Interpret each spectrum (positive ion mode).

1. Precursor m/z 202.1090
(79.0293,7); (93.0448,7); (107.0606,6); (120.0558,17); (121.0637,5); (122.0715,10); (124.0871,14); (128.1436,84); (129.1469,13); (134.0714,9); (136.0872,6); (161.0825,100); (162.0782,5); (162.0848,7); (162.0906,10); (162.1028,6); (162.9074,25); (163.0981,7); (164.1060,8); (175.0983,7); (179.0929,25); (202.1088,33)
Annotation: The ion is C10H12N5+. tR 7.2 min.

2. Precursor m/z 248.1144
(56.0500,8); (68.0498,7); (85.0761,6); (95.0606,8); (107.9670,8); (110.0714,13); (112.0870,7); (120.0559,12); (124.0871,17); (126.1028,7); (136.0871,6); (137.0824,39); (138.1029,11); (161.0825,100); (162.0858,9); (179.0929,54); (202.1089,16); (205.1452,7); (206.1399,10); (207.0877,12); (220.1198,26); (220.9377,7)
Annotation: Ion formula probably C11H14N5O2+. tR 7.5 min.
Peak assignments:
  m/z 220.1198 C10H14N5O+ loss of CO
  m/z 207.0877 C9H11N4O2+ loss of C2H3N
  m/z 202.1089 C10H12N5+ loss of CH2O2
  m/z 179.0929 C8H11N4O+ loss of C3H3NO
  m/z 161.0825 C8H9N4+ loss of C3H5NO2
  m/z 138.1029 C7H12N3+
  m/z 137.0824 C6H9N4+
  m/z 136.0871 C7H10N3+
  m/z 124.0871 C6H10N3+
  m/z 120.0559 C6H6N3+
  m/z 112.0870 C5H10N3+
  m/z 110.0714 C5H8N3+
  m/z 95.0606 C5H7N2+
  m/z 85.0761 C4H9N2+
  m/z 68.0498 C4H6N+
  m/z 56.0500 C3H6N+

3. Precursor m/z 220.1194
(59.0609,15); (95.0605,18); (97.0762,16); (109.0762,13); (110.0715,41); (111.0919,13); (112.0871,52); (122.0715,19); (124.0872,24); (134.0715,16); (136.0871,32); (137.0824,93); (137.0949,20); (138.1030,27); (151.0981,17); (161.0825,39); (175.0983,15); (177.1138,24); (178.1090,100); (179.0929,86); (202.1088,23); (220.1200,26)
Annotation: Ion formula probably C10H14N5O+. tR 7.8 min.
Peak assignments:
  m/z 220.1200 C10H14N5O+ (precursor)
  m/z 202.1088 C10H12N5+ loss of H2O
  m/z 179.0929 C8H11N4O+ loss of C2H3N
  m/z 178.1090 C8H12N5+ loss of C2H2O
  m/z 175.0983 C9H11N4+ loss of CH3NO
  m/z 161.0825 C8H9N4+ loss of C2H5NO
  m/z 151.0981 C7H11N4+ loss of C3H3NO
  m/z 138.1030 C7H12N3+ loss of C3H2N2O
  m/z 137.0949 C7H11N3+•
  m/z 137.0824 C6H9N4+ loss of C4H5NO
  m/z 136.0871 C7H10N3+ loss of C3H4N2O
  m/z 134.0715 C7H8N3+ loss of C3H6N2O
  m/z 124.0872 C6H10N3+ loss of C4H4N2O
  m/z 122.0715 C6H8N3+ loss of C4H6N2O
  m/z 112.0871 C5H10N3+
  m/z 111.0919 C6H11N2+
  m/z 110.0715 C5H8N3+
  m/z 109.0762 C6H9N2+
  m/z 97.0762 C5H9N2+
  m/z 95.0605 C5H7N2+
  m/z 59.0609 C2H7N2+

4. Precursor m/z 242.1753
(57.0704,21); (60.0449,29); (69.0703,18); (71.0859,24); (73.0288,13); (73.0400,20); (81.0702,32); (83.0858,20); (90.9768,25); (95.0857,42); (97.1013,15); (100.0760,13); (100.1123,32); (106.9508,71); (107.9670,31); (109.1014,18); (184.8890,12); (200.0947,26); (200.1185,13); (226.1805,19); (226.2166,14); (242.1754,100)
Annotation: Ion formula probably C13H24NO3+. tR 8.1 min.
Peak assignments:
  m/z 242.1754 C13H24NO3+ (precursor)
  m/z 109.1014 C8H13+
  m/z 97.1013 C7H13+
  m/z 95.0857 C7H11+
  m/z 83.0858 C6H11+
  m/z 81.0702 C6H9+
  m/z 73.0288 C3H5O2+
  m/z 71.0859 C5H11+
  m/z 69.0703 C5H9+
  m/z 57.0704 C4H9+

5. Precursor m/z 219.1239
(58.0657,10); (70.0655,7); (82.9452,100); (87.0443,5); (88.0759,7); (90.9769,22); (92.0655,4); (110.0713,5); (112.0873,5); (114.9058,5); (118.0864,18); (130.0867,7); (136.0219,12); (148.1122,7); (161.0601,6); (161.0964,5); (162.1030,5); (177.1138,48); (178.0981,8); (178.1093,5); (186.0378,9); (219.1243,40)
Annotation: Mass differences fit C2H2O to 177.1138. By mass alone: 148.1122 C10H14N+, 87.0443 C4H7O2+, 70.0655 C4H8N+, 58.0657 C3H8N+. No confident formula. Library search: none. tR 8.1 min.

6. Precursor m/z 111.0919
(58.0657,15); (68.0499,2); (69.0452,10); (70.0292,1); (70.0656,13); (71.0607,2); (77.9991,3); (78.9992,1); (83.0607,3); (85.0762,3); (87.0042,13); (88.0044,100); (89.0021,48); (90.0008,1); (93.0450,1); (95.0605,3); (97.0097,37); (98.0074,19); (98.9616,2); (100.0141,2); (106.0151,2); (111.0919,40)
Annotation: The ion is C6H11N2+. May be an in-source fragment. Much of the strong signal is not assigned to this ion. tR 8.2 min.

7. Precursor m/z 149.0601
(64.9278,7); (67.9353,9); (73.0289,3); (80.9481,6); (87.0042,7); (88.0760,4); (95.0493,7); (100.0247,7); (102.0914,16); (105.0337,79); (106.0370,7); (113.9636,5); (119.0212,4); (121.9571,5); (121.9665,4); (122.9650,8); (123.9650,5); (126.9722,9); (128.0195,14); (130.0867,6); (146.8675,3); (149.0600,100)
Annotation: Likely formula C9H8O2 ([M+H]+, ion C9H9O2+). tR 8.2 min.
Possible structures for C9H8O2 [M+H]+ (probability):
  Vinyl benzoate, C=COC(=O)c1ccccc1 (0.38)
  4,5-dihydrochromen-8-one, O=C1C=CCC2=C1OC=CC2 (0.07)
  none of these (0.55)
Peak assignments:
  m/z 149.0600 C9H9O2+ (precursor)
  m/z 105.0337 C7H5O+ loss of C2H4O
  m/z 95.0493 C6H7O+ loss of C3H2O
  m/z 73.0289 C3H5O2+ loss of C6H4

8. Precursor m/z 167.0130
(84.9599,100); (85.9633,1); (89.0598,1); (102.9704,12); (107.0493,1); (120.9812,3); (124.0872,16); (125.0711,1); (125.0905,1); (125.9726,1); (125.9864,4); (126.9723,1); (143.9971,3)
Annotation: Reads as calcium adduct ion (CaC5H7N2O2+). tR 8.3 min.

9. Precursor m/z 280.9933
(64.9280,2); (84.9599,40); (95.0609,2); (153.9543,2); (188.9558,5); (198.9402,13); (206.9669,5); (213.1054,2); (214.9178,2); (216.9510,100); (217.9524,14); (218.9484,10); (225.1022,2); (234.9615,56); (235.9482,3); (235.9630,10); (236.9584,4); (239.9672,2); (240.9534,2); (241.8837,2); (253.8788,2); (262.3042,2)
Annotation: Likely inorganic or metal-containing ion. tR 8.4 min.

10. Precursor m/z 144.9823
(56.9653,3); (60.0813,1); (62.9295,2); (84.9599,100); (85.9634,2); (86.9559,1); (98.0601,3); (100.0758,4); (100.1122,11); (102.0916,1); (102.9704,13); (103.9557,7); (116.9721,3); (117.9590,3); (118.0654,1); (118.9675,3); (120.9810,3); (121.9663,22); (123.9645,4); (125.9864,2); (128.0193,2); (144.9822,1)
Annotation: Likely inorganic or metal-containing ion. tR 9.8 min.

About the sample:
Acquired on: Q Exactive
Run type: blank
Method: C18 positive mode DDA Q Exactive
Dataset: Maternal Infant Mouse Antibiotics
Repository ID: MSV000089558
